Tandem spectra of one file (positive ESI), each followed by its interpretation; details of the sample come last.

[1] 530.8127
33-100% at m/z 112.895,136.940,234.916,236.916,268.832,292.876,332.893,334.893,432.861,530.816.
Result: Reads as inorganic or metal-containing ion. Retention 0.4 min.

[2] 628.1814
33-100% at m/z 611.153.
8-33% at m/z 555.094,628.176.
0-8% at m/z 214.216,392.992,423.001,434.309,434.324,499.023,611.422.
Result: Candidate ion formulas, none certain: C29H35NNaO11S+, score 0.69; C34H30NO11+, score 0.30. The first would be C29H35NO11S as [M+Na]+. Under C29H35NNaO11S+: fragment formulas: 611.153 C29H32NaO11S+, 555.094 C25H24NaO11S+. Retention 0.7 min.

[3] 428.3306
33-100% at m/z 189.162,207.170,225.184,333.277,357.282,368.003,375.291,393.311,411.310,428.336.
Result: Unassigned. Retention 0.7 min.

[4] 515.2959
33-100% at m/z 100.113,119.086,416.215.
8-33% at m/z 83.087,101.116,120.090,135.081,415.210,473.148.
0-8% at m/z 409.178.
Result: Low-mass fragments fit 119.086 C9H11+, 100.113 C6H14N+. Retention 0.9 min.

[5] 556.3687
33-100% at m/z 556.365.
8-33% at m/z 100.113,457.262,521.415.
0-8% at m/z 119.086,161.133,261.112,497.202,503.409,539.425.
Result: Low-mass fragments fit 161.133 C12H17+, 119.086 C9H11+, 100.113 C6H14N+. Retention 1.0 min.

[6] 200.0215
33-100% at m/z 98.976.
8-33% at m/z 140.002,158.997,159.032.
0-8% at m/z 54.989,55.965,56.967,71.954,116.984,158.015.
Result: Likely calcium adduct ion: CaC6H10NO4+. Retention 1.2 min.

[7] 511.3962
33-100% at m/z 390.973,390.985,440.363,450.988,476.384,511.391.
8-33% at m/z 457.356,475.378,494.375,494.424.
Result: Losses from the precursor: 2 H2O to 475.378. Retention 1.3 min.

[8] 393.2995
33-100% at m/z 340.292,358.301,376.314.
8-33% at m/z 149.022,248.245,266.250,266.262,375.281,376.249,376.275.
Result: Losses from the precursor: NH3 to 376.275. Retention 1.3 min.

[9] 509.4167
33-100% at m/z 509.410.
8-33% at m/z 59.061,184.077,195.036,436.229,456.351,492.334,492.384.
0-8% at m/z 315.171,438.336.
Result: Low-mass fragments fit 59.061 C2H7N2+. Retention 1.8 min.

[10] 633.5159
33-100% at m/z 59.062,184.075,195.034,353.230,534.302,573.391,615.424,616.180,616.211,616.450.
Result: Low-mass fragments fit 59.062 C2H7N2+. Retention 1.9 min.

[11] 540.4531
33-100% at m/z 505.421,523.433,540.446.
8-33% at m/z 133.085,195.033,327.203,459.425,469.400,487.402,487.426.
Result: Losses from the precursor: H2O + NH3 to 505.421. Retention 2.3 min.

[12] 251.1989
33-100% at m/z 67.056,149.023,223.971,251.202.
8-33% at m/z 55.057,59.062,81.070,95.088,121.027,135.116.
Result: Tentative composition C16H27O2+. Retention 2.4 min.

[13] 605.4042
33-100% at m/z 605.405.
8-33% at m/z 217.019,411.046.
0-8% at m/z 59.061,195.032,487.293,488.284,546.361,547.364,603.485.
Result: Tentative composition C30H62KO9+. This ion alone may not settle the call. Retention 2.4 min.

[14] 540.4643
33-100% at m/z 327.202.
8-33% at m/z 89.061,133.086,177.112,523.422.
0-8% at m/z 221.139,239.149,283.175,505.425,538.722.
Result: Tentative composition C32H62NO5+. A better scan would help confirm this. Retention 2.5 min.

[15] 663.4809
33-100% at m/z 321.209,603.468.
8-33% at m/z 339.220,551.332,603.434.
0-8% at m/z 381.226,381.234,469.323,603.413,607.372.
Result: Tentative composition C37H68NaO8+. This ion alone may not settle the call. Retention 2.6 min.
Peak assignments: 321.209: C19H29O4+; 339.220: C19H31O5+; 603.468: C37H63O6+ (loss of H5NaO2)

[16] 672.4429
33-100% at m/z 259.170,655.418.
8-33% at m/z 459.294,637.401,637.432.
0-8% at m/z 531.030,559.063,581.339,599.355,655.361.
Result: Candidate ion formulas, none certain: C46H58NO3+, score 0.10. Losses from the precursor: NH3 to 655.418. Retention 2.6 min.

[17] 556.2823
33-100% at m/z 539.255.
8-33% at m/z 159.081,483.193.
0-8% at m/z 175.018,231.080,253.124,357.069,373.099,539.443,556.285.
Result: Candidate ion formulas, none certain: C30H42N3O5S+, score 0.23. Retention 3.0 min.

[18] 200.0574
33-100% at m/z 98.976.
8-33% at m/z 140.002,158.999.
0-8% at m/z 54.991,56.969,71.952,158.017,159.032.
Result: Likely calcium adduct ion: CaC7H14NO3+. Retention 3.2 min.

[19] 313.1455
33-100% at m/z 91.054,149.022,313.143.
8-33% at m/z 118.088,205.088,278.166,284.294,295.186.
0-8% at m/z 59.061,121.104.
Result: Low-mass fragments fit 91.054 C7H7+, 59.061 C2H7N2+. Commonly read as 91.054 (benzyl or tropylium), though other structures fit. Retention 3.3 min.

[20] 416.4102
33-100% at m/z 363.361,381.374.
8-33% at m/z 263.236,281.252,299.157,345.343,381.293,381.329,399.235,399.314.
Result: Tentative composition C25H54NO3+. Retention 3.4 min.
Ranked candidates for C25H50O3 [M+NH4]+: 0.16 2-hydroxypropyl docosanoate, CCCCCCCCCCCCCCCCCCCCCC(=O)OCC(C)O; 0.03 methyl 24-hydroxytetracosanoate, COC(=O)CCCCCCCCCCCCCCCCCCCCCCCO; 0.03 13-hydroxypentacosanoic acid, CCCCCCCCCCCCC(O)CCCCCCCCCCCC(=O)O (in silico); 0.78 something else
Peak assignments: 363.361: C25H47O+ (loss of 2 H2O + NH3); 381.374: C25H49O2+ (loss of H2O + NH3)

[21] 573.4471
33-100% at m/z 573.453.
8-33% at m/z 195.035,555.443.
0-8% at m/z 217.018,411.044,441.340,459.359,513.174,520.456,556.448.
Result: Unassigned. Retention 3.6 min.

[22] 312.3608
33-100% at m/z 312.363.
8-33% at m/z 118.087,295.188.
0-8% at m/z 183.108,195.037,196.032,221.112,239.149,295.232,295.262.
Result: Tentative composition C21H46N+. Retention 3.6 min.

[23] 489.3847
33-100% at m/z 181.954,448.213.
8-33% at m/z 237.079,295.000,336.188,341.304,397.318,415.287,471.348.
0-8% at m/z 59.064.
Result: Tentative composition C26H53N2O6+. This ion alone may not settle the call. Retention 3.7 min.

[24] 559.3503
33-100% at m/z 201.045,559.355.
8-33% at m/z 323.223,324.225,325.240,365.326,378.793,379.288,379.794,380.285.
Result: Losses from the precursor: C6H12O6 to 379.288. Retention 3.7 min.

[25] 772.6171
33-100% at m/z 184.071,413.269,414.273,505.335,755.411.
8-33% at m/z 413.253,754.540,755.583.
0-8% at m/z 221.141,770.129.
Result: Tentative composition C44H87NO7P+. Retention 4.2 min.

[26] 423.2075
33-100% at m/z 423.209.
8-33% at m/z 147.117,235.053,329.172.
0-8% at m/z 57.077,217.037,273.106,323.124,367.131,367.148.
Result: Losses from the precursor: C4H8 to 367.148. Low-mass fragments fit 147.117 C11H15+. Retention 4.8 min.

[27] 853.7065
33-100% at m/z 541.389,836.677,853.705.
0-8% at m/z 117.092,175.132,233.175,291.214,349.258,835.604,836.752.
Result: Tentative composition C58H93O4+. This ion alone may not settle the call. Retention 5.1 min.

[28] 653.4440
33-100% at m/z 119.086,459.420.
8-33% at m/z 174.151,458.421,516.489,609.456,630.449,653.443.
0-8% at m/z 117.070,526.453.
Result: Losses from the precursor: CO2 to 609.456. Low-mass fragments fit 119.086 C9H11+, 117.070 C9H9+. Retention 5.2 min.

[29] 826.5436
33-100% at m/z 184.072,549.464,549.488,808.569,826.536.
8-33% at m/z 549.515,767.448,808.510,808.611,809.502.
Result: Tentative composition C41H81NO13P+. Retention 5.2 min.

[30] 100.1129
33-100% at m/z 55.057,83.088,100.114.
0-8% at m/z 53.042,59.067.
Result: Ion formula C6H14N+; adduct and structure open. Retention 5.5 min.

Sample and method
Source: Homo sapiens
Clinical group: bipolar disorder (type I)
Material: fasted plasma
Method: positive mode QTOF
Study: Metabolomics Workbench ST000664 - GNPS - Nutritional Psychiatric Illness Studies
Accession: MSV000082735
